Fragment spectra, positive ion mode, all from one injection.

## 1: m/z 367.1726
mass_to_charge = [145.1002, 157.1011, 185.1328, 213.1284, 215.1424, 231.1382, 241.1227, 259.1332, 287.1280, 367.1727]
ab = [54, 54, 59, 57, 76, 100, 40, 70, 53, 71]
Best ion formula, uncertain: C17H28NaO7+. A better scan would help confirm this. Elutes at 4.2 min.
Assigned peaks: 145.1002 C11H13+; 157.1011 C12H13+; 185.1328 C14H17+; 215.1424 C15H19O+; 231.1382 C15H19O2+; 241.1227 C16H17O2+; 259.1332 C16H19O3+; 367.1727 C17H28NaO7+ precursor

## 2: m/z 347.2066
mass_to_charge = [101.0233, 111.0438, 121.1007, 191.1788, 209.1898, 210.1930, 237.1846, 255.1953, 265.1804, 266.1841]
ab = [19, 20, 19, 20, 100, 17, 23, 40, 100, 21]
[M+H]+ of C17H30O7; a weak lead is 3-Hydroxytetradecane-1,3,4-tricarboxylate, CCCCCCCCCCC(C(=O)O)C(O)(CCC(=O)O)C(=O)O or something close to it. Elutes at 4.3 min.
Ranked candidates for C17H30O7 [M+H]+: 3-Hydroxytetradecane-1,3,4-tricarboxylate, CCCCCCCCCCC(C(=O)O)C(O)(CCC(=O)O)C(=O)O: 0.58; 2-hydroxytetradecane-1,2,3-tricarboxylic acid, CCCCCCCCCCCC(C(=O)O)C(O)(CC(=O)O)C(=O)O: 0.06; not listed: 0.36
Assigned peaks: 101.0233 C4H5O3+; 111.0438 C6H7O2+; 121.1007 C9H13+; 191.1788 C14H23+; 209.1898 C14H25O+; 237.1846 C15H25O2+; 255.1953 C15H27O3+ loss of C2H4O4; 265.1804 C16H25O3+ loss of CH6O4

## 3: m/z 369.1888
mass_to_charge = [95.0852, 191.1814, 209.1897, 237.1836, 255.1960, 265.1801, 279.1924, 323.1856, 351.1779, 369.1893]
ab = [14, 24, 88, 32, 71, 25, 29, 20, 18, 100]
[M+Na]+ of C17H30O7; a weak lead is 3-Hydroxytetradecane-1,3,4-tricarboxylate, CCCCCCCCCCC(C(=O)O)C(O)(CCC(=O)O)C(=O)O or something close to it. Elutes at 4.5 min.
Ranked candidates for C17H30O7 [M+Na]+: 3-Hydroxytetradecane-1,3,4-tricarboxylate, CCCCCCCCCCC(C(=O)O)C(O)(CCC(=O)O)C(=O)O: 0.37; 2-hydroxytetradecane-1,2,3-tricarboxylic acid, CCCCCCCCCCCC(C(=O)O)C(O)(CC(=O)O)C(=O)O: 0.12; not listed: 0.51
Assigned peaks: 95.0852 C7H11+; 209.1897 C14H25O+; 237.1836 C15H25O2+; 255.1960 C15H27O3+; 265.1801 C16H25O3+; 279.1924 C15H28NaO3+ loss of C2H2O4; 351.1779 C17H28NaO6+ loss of H2O; 369.1893 C17H30NaO7+ precursor

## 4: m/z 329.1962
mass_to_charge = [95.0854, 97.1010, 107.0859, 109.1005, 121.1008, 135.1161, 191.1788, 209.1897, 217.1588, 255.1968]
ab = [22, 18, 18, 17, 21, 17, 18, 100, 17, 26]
Likely CCCCCCCCCCC(C(=O)O)C1(C(=O)O)CCC(=O)O1 or a close isomer (C17H28O6, [M+H]+). Elutes at 4.5 min.
Ranked candidates for C17H28O6 [M+H]+: CCCCCCCCCCC(C(=O)O)C1(C(=O)O)CCC(=O)O1: 0.89; not listed: 0.11
Assigned peaks: 95.0854 C7H11+; 97.1010 C7H13+; 107.0859 C8H11+; 109.1005 C8H13+; 121.1008 C9H13+; 135.1161 C10H15+; 191.1788 C14H23+; 209.1897 C14H25O+; 217.1588 C15H21O+

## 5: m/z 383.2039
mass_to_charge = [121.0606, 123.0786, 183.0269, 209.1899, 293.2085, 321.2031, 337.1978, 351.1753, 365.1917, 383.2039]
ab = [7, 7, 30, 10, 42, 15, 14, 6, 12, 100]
[M+Na]+ of C18H32O7; a weak lead is CCCCCCCCCCC(C(=O)O)C(O)(CCC(=O)OC)C(=O)O or something close to it. Elutes at 4.7 min.
Ranked candidates for C18H32O7 [M+Na]+: CCCCCCCCCCC(C(=O)O)C(O)(CCC(=O)OC)C(=O)O: 0.26; 2-(6-ethoxycarbonylundecan-6-yl)-2-hydroxybutanedioic acid, CCCCCC(CCCCC)(C(=O)OCC)C(O)(CC(=O)O)C(=O)O: 0.06; 3,5-diethyl-4-hydroxyundecane-2,3,4-tricarboxylic acid, CCCCCCC(CC)(C(=O)O)C(O)(C(=O)O)C(CC)(CC)C(=O)O: 0.03; not listed: 0.65
Assigned peaks: 123.0786 C6H12NaO+; 183.0269 C6H8NaO5+; 209.1899 C14H25O+; 293.2085 C16H30NaO3+ loss of C2H2O4; 321.2031 C17H30NaO4+ loss of CH2O3; 337.1978 C17H30NaO5+ loss of CH2O2; 351.1753 C17H28NaO6+ loss of CH4O; 365.1917 C18H30NaO6+ loss of H2O; 383.2039 C18H32NaO7+ precursor

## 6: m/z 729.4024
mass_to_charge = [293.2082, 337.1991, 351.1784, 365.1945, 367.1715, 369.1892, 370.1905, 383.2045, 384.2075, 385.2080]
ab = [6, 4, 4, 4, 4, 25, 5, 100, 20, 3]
Formula: undetermined. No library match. Elutes at 4.7 min.

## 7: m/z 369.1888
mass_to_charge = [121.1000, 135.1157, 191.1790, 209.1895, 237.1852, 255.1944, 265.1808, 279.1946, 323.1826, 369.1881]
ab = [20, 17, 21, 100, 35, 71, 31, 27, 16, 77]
[M+Na]+ of C17H30O7; a weak lead is 3-Hydroxytetradecane-1,3,4-tricarboxylate, CCCCCCCCCCC(C(=O)O)C(O)(CCC(=O)O)C(=O)O or something close to it. Elutes at 4.7 min.
Ranked candidates for C17H30O7 [M+Na]+: 3-Hydroxytetradecane-1,3,4-tricarboxylate, CCCCCCCCCCC(C(=O)O)C(O)(CCC(=O)O)C(=O)O: 0.37; 2-hydroxytetradecane-1,2,3-tricarboxylic acid, CCCCCCCCCCCC(C(=O)O)C(O)(CC(=O)O)C(=O)O: 0.12; not listed: 0.51
Assigned peaks: 121.1000 C9H13+; 135.1157 C10H15+; 191.1790 C14H23+; 209.1895 C14H25O+; 237.1852 C15H25O2+; 255.1944 C15H27O3+; 323.1826 C16H28NaO5+ loss of CH2O2; 369.1881 C17H30NaO7+ precursor

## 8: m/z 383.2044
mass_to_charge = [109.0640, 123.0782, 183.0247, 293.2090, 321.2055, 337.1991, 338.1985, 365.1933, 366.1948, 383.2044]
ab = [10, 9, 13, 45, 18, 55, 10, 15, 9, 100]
Best ion formula, uncertain: C18H32NaO7+. Another ion of the same compound would help confirm this. Elutes at 4.7 min.
Assigned peaks: 109.0640 C7H9O+; 123.0782 C6H12NaO+; 337.1991 C17H30NaO5+ loss of CH2O2; 365.1933 C18H30NaO6+ loss of H2O; 383.2044 C18H32NaO7+ precursor

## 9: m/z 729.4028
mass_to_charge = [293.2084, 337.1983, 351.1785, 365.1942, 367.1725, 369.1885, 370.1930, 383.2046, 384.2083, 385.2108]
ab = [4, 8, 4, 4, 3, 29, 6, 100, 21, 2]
Formula: undetermined. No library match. Elutes at 4.7 min.

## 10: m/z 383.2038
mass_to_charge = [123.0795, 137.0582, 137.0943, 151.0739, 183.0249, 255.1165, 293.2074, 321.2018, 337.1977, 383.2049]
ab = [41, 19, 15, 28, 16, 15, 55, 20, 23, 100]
The ion is C18H32NaO7+. A better scan would help confirm this. Elutes at 4.8 min.

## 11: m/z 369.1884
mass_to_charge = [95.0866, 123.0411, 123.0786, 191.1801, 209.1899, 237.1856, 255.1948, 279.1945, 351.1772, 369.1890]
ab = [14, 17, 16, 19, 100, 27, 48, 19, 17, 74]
[M+Na]+ of C17H30O7; a weak lead is 3-Hydroxytetradecane-1,3,4-tricarboxylate, CCCCCCCCCCC(C(=O)O)C(O)(CCC(=O)O)C(=O)O or something close to it. Elutes at 4.8 min.
Ranked candidates for C17H30O7 [M+Na]+: 3-Hydroxytetradecane-1,3,4-tricarboxylate, CCCCCCCCCCC(C(=O)O)C(O)(CCC(=O)O)C(=O)O: 0.36; 2-hydroxytetradecane-1,2,3-tricarboxylic acid, CCCCCCCCCCCC(C(=O)O)C(O)(CC(=O)O)C(=O)O: 0.12; not listed: 0.52
Assigned peaks: 123.0786 C6H12NaO+; 209.1899 C14H25O+; 237.1856 C15H25O2+; 255.1948 C15H27O3+; 351.1772 C17H28NaO6+ loss of H2O; 369.1890 C17H30NaO7+ precursor

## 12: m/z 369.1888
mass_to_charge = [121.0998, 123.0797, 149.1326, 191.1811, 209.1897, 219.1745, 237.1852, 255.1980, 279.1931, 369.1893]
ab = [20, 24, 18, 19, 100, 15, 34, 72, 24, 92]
[M+Na]+ of C17H30O7; a weak lead is 3-Hydroxytetradecane-1,3,4-tricarboxylate, CCCCCCCCCCC(C(=O)O)C(O)(CCC(=O)O)C(=O)O or something close to it. Elutes at 4.9 min.
Ranked candidates for C17H30O7 [M+Na]+: 3-Hydroxytetradecane-1,3,4-tricarboxylate, CCCCCCCCCCC(C(=O)O)C(O)(CCC(=O)O)C(=O)O: 0.36; 2-hydroxytetradecane-1,2,3-tricarboxylic acid, CCCCCCCCCCCC(C(=O)O)C(O)(CC(=O)O)C(=O)O: 0.12; not listed: 0.52
Assigned peaks: 123.0797 C8H11O+; 149.1326 C11H17+; 209.1897 C14H25O+; 219.1745 C15H23O+; 237.1852 C15H25O2+; 279.1931 C15H28NaO3+ loss of C2H2O4

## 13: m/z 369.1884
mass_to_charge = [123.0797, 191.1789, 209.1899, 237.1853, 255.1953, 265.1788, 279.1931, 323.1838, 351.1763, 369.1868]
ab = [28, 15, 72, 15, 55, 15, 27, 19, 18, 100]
[M+Na]+ of C17H30O7; a weak lead is 3-Hydroxytetradecane-1,3,4-tricarboxylate, CCCCCCCCCCC(C(=O)O)C(O)(CCC(=O)O)C(=O)O or something close to it. Elutes at 4.9 min.
Ranked candidates for C17H30O7 [M+Na]+: 3-Hydroxytetradecane-1,3,4-tricarboxylate, CCCCCCCCCCC(C(=O)O)C(O)(CCC(=O)O)C(=O)O: 0.36; 2-hydroxytetradecane-1,2,3-tricarboxylic acid, CCCCCCCCCCCC(C(=O)O)C(O)(CC(=O)O)C(=O)O: 0.12; not listed: 0.52
Assigned peaks: 123.0797 C8H11O+; 191.1789 C14H23+; 209.1899 C14H25O+; 237.1853 C15H25O2+; 255.1953 C15H27O3+; 265.1788 C16H25O3+; 279.1931 C15H28NaO3+ loss of C2H2O4; 323.1838 C16H28NaO5+ loss of CH2O2; 351.1763 C17H28NaO6+ loss of H2O; 369.1868 C17H30NaO7+ precursor

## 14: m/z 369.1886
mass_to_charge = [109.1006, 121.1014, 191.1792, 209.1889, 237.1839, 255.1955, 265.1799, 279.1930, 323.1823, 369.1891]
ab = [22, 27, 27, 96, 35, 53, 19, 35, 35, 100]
[M+Na]+ of C17H30O7; a weak lead is 3-Hydroxytetradecane-1,3,4-tricarboxylate, CCCCCCCCCCC(C(=O)O)C(O)(CCC(=O)O)C(=O)O or something close to it. Elutes at 4.9 min.
Ranked candidates for C17H30O7 [M+Na]+: 3-Hydroxytetradecane-1,3,4-tricarboxylate, CCCCCCCCCCC(C(=O)O)C(O)(CCC(=O)O)C(=O)O: 0.36; 2-hydroxytetradecane-1,2,3-tricarboxylic acid, CCCCCCCCCCCC(C(=O)O)C(O)(CC(=O)O)C(=O)O: 0.12; not listed: 0.52
Assigned peaks: 109.1006 C8H13+; 121.1014 C9H13+; 191.1792 C14H23+; 209.1889 C14H25O+; 237.1839 C15H25O2+; 255.1955 C15H27O3+; 265.1799 C16H25O3+; 279.1930 C15H28NaO3+ loss of C2H2O4; 323.1823 C16H28NaO5+ loss of CH2O2; 369.1891 C17H30NaO7+ precursor

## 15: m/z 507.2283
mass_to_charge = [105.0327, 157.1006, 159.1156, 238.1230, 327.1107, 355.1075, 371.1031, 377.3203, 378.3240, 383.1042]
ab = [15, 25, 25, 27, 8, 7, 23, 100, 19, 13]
Best ion formula, uncertain: C32H31N2O4+. Elutes at 5.0 min.

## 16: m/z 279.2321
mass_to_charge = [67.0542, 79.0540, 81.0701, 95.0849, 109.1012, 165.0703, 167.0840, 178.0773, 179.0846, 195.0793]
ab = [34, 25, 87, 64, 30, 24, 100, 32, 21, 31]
The ion is C18H31O2+. Elutes at 5.0 min.

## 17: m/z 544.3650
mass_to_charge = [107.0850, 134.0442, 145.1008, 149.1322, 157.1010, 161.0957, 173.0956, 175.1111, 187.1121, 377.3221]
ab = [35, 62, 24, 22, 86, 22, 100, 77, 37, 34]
Best ion formula, uncertain: C32H50NO6+. Elutes at 5.2 min.
Assigned peaks: 107.0850 C8H11+; 134.0442 C4H8NO4+; 145.1008 C11H13+; 149.1322 C11H17+; 157.1010 C12H13+; 161.0957 C11H13O+; 173.0956 C12H13O+; 175.1111 C12H15O+; 187.1121 C13H15O+

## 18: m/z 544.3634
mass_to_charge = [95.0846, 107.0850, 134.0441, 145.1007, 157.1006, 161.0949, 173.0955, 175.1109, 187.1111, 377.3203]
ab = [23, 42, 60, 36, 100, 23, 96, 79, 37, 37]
Best ion formula, uncertain: C32H50NO6+. Elutes at 5.3 min.
Assigned peaks: 95.0846 C7H11+; 107.0850 C8H11+; 134.0441 C4H8NO4+; 145.1007 C11H13+; 157.1006 C12H13+; 161.0949 C11H13O+; 173.0955 C12H13O+; 175.1109 C12H15O+; 187.1111 C13H15O+; 377.3203 C28H41+

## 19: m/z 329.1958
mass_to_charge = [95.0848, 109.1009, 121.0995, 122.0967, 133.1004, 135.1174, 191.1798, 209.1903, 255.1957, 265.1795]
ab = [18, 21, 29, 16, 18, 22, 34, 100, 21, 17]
Likely CCCCCCCCCCC(C(=O)O)C1(C(=O)O)CCC(=O)O1 or a close isomer (C17H28O6, [M+H]+). Elutes at 5.3 min.
Ranked candidates for C17H28O6 [M+H]+: CCCCCCCCCCC(C(=O)O)C1(C(=O)O)CCC(=O)O1: 0.89; not listed: 0.11
Assigned peaks: 95.0848 C7H11+; 109.1009 C8H13+; 133.1004 C10H13+; 135.1174 C10H15+; 191.1798 C14H23+; 209.1903 C14H25O+; 255.1957 C15H27O3+ loss of C2H2O3; 265.1795 C16H25O3+ loss of CH2O2 + H2O

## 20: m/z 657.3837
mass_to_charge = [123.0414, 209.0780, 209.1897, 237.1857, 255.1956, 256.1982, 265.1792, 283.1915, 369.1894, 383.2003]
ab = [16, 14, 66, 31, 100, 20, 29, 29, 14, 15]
[2M+H]+ of C17H28O6; a weak lead is CCCCCCCCCCC(C(=O)O)C1(C(=O)O)CCC(=O)O1 or something close to it. Another ion of the same compound would help confirm this. Elutes at 5.3 min.
Assigned peaks: 209.1897 C14H25O+; 255.1956 C15H27O3+; 265.1792 C16H25O3+; 369.1894 C19H29O7+

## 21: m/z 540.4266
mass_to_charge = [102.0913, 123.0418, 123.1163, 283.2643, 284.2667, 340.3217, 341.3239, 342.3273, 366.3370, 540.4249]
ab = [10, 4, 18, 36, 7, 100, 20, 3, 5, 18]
Ion C31H58NO6+, likely [M+H]+ of C31H57NO6; structure open. Class: Fatty Acyls. Elutes at 5.4 min.
Ranked candidates for C31H57NO6 [M+H]+: CCCCCCCCCCCCCCCC(=O)OCCN1C(C)(C)CC(OC(=O)CCC(=O)O)CC1(C)C (in silico): 0.23; not listed: 0.77
Assigned peaks: 102.0913 C5H12NO+; 123.1163 C9H15+; 340.3217 C21H42NO2+; 366.3370 C23H44NO2+; 540.4249 C31H58NO6+ precursor

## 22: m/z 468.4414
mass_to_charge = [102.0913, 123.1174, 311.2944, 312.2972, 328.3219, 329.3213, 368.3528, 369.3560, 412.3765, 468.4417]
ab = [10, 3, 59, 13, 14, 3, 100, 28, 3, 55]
[M+H]+ of C29H57NO3; a weak lead is CCCCCCCCCCCCCCCCCC(=O)OCCN1C(C)(C)CC(O)CC1(C)C or something close to it. Elutes at 5.5 min.
Ranked candidates for C29H57NO3 [M+H]+: CCCCCCCCCCCCCCCCCC(=O)OCCN1C(C)(C)CC(O)CC1(C)C: 0.63; not listed: 0.37
Assigned peaks: 102.0913 C5H12NO+; 311.2944 C20H39O2+; 328.3219 C20H42NO2+; 368.3528 C23H46NO2+; 468.4417 C29H58NO3+ precursor

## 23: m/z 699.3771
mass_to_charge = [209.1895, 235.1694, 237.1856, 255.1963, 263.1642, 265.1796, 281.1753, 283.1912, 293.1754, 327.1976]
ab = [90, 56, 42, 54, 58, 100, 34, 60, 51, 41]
Candidate ion formulas, none certain: C36H59O11S+ (score 0.09, explains 97%). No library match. Elutes at 5.6 min.

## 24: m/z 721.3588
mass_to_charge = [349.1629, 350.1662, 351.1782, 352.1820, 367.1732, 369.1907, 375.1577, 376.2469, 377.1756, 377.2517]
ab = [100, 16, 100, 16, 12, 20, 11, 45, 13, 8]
Candidate ion formulas, none certain: C42H49N4O7+ (score 0.09, explains 100%). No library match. Elutes at 5.6 min.

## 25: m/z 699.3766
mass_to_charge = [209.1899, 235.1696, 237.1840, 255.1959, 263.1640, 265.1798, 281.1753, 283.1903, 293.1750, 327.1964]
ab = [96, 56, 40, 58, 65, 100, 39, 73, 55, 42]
Candidate ion formulas, none certain: C36H59O11S+ (score 0.08, explains 97%). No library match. Elutes at 5.7 min.

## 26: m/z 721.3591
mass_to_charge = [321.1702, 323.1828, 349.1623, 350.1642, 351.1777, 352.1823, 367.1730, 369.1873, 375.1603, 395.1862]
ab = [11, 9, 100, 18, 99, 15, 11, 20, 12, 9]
Candidate ion formulas, none certain: C42H49N4O7+ (score 0.12, explains 100%). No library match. Elutes at 5.7 min.

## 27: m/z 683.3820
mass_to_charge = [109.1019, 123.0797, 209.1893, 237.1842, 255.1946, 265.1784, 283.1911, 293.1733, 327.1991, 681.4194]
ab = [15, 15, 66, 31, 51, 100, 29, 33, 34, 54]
Formula: undetermined. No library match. Elutes at 5.8 min.

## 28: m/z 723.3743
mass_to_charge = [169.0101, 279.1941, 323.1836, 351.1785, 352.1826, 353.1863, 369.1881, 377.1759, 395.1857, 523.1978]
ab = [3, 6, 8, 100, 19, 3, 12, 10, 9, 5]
Candidate ion formulas, none certain: C42H51N4O7+ (score 0.10, explains 96%). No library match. Elutes at 5.8 min.

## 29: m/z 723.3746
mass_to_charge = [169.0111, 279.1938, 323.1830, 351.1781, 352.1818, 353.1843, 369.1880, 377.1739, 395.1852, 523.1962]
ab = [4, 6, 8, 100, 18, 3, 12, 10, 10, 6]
Candidate ion formulas, none certain: C42H51N4O7+ (score 0.11, explains 100%). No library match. Elutes at 5.8 min.

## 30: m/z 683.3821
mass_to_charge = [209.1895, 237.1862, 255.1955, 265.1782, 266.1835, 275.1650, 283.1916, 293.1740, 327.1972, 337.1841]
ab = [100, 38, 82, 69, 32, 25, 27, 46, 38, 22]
Formula: undetermined. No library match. Elutes at 5.8 min.

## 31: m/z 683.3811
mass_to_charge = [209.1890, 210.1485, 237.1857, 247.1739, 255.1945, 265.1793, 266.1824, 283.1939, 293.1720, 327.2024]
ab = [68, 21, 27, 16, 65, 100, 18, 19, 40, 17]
Formula: undetermined. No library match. Elutes at 5.9 min.

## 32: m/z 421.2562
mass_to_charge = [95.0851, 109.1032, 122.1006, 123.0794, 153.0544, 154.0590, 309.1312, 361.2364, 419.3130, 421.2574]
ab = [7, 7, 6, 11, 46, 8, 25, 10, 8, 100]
Best ion formula, uncertain: C22H38NaO6+. Elutes at 6.1 min.
Assigned peaks: 95.0851 C7H11+; 123.0794 C8H11O+; 153.0544 C8H9O3+; 309.1312 C14H22NaO6+; 361.2364 C22H33O4+ loss of H5NaO2; 421.2574 C22H38NaO6+ precursor

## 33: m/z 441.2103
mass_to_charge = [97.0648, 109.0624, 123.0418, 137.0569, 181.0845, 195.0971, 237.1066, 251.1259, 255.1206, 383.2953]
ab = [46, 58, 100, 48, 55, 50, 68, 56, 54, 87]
Ion C20H34NaO9+, likely [M+Na]+ of C20H34O9; structure open. A better scan would help confirm this. Elutes at 6.4 min.
Assigned peaks: 97.0648 C6H9O+; 109.0624 C5H10NaO+; 181.0845 C10H13O3+; 255.1206 C11H20NaO5+

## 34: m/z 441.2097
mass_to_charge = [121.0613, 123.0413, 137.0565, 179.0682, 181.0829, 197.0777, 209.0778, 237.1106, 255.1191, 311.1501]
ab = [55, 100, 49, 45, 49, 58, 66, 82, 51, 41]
Ion C20H34NaO9+, likely [M+Na]+ of C20H34O9; structure open. A better scan would help confirm this. Elutes at 6.5 min.
Assigned peaks: 121.0613 C6H10NaO+; 179.0682 C8H12NaO3+; 181.0829 C8H14NaO3+; 197.0777 C8H14NaO4+; 209.0778 C9H14NaO4+; 237.1106 C13H17O4+; 255.1191 C11H20NaO5+

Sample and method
Sample origin: Tetracladium marchalianum
Instrument: impact HD
Preparation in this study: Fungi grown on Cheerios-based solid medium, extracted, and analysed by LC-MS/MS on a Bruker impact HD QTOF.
Material: fungal culture extract
Medium: Cheerios-based medium
Data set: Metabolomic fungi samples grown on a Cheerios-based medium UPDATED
